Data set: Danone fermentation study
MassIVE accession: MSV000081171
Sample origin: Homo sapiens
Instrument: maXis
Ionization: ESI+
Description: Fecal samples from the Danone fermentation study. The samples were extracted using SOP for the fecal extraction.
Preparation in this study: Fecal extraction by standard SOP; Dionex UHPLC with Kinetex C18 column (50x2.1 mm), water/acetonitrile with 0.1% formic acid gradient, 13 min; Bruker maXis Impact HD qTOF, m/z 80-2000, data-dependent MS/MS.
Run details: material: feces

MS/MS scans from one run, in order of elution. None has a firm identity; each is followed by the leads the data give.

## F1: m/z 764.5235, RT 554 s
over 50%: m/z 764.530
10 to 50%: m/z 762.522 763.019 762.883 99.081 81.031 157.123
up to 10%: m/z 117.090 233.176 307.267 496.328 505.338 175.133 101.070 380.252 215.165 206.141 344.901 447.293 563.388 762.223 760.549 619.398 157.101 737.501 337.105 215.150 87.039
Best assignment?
Low-mass fragments fit 157.123 C9H17O2+, 101.070 C4H9N2O+, 99.081 C6H11O+.

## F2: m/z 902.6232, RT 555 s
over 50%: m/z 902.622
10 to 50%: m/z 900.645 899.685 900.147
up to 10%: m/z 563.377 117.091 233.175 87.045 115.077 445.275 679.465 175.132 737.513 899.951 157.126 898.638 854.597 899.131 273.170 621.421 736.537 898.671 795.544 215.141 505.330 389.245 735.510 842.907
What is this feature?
Low-mass fragments fit 87.045 C4H7O2+.

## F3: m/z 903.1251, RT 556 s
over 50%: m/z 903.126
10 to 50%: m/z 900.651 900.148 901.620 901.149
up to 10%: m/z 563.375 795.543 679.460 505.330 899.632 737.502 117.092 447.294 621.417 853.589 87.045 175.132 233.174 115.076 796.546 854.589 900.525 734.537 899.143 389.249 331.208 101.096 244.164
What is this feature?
Low-mass fragments fit 117.092 C6H13O2+, 115.076 C6H11O2+, 87.045 C4H7O2+.

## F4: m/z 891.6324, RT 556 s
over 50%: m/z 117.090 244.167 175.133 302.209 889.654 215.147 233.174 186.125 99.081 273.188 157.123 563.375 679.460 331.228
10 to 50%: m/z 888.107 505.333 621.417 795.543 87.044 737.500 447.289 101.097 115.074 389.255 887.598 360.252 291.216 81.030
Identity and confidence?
Low-mass fragments fit 157.123 C9H17O2+, 99.081 C6H11O+, 87.044 C4H7O2+.

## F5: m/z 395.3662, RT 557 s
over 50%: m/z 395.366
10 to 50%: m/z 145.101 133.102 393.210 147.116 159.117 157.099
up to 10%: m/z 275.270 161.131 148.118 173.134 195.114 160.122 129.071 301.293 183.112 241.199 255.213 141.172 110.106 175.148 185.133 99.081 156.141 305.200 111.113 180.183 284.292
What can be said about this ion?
Ion formula probably C29H47+.

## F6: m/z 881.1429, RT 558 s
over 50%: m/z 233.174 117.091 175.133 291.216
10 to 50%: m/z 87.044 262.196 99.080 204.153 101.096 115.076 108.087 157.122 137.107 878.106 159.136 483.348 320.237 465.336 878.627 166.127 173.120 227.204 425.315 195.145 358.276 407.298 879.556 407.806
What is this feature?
Low-mass fragments fit 137.107 C8H13N2+, 115.076 C6H11O2+, 87.044 C4H7O2+.

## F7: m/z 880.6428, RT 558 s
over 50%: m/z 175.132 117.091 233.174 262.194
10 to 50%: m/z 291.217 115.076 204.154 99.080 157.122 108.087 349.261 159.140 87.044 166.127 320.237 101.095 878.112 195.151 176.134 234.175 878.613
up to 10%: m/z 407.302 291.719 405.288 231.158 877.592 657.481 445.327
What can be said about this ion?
Low-mass fragments fit 115.076 C6H11O2+, 87.044 C4H7O2+.

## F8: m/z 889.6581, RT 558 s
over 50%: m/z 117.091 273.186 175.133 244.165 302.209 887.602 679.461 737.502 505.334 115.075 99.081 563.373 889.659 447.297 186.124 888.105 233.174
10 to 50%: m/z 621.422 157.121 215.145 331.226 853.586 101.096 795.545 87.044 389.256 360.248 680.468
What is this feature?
Low-mass fragments fit 99.081 C6H11O+, 87.044 C4H7O2+.

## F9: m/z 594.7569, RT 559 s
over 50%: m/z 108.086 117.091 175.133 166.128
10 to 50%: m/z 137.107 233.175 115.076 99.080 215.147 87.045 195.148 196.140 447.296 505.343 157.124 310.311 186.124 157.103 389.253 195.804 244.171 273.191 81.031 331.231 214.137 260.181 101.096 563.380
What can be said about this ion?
Low-mass fragments fit 137.107 C8H13N2+, 117.091 C6H13O2+, 115.076 C6H11O2+.

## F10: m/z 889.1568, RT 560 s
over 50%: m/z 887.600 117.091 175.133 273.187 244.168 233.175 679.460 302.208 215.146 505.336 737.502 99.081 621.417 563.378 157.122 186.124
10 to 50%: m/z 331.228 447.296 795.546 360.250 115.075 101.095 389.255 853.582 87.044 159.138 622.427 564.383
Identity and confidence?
Low-mass fragments fit 117.091 C6H13O2+, 99.081 C6H11O+, 87.044 C4H7O2+.

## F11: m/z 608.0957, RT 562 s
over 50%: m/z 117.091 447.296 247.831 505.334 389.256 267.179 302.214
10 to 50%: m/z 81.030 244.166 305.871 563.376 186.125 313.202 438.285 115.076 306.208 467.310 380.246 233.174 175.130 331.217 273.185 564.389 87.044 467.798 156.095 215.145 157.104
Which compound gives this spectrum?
Low-mass fragments fit 117.091 C6H13O2+, 115.076 C6H11O2+, 87.044 C4H7O2+.

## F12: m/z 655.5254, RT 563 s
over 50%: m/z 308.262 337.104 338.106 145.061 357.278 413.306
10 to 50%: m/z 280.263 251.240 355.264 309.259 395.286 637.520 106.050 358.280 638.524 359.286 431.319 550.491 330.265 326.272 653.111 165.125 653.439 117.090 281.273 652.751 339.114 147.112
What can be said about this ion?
C37H71N2O7+; most likely C37H70N2O7 as [M+H]+. No structure assigned.

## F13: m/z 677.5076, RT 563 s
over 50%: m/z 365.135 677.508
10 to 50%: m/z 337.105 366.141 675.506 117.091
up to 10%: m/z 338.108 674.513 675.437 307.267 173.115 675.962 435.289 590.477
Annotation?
Ion formula probably C37H70N2NaO7+.

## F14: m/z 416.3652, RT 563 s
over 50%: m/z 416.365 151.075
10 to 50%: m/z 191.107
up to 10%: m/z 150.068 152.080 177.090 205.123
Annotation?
Tentative formulas, best first: C24H51NO2P+ (68% of fragment height).

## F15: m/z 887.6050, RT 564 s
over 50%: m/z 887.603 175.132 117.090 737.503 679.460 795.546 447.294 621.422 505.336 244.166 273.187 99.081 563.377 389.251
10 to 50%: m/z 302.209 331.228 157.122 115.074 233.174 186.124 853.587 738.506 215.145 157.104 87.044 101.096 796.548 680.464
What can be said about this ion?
Low-mass fragments fit 99.081 C6H11O+, 87.044 C4H7O2+.

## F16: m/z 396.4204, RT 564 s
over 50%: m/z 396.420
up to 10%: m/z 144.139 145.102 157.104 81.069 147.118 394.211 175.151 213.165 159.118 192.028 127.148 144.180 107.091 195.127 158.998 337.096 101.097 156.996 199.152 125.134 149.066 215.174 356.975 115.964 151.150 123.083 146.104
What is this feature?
Ion formula probably C26H54NO+. This scan alone may not settle the call.

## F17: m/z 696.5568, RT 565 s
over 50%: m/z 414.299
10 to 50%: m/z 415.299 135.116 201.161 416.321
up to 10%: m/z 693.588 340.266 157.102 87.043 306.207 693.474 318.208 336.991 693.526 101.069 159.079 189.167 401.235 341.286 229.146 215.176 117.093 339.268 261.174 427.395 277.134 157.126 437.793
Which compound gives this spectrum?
Ion formula probably C44H74NO5+. This scan alone may not settle the call.

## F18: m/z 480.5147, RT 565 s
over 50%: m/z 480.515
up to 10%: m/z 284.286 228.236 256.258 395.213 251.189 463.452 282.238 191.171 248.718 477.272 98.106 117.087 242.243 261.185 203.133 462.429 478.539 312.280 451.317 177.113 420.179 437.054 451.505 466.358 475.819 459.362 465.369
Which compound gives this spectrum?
Ion formula probably C32H66NO+. This scan alone may not settle the call.

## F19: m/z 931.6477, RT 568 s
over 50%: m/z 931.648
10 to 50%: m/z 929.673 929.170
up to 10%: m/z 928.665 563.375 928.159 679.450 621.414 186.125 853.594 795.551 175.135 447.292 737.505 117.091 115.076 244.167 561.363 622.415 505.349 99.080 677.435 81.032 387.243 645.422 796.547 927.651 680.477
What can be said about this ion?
Low-mass fragments fit 115.076 C6H11O2+.
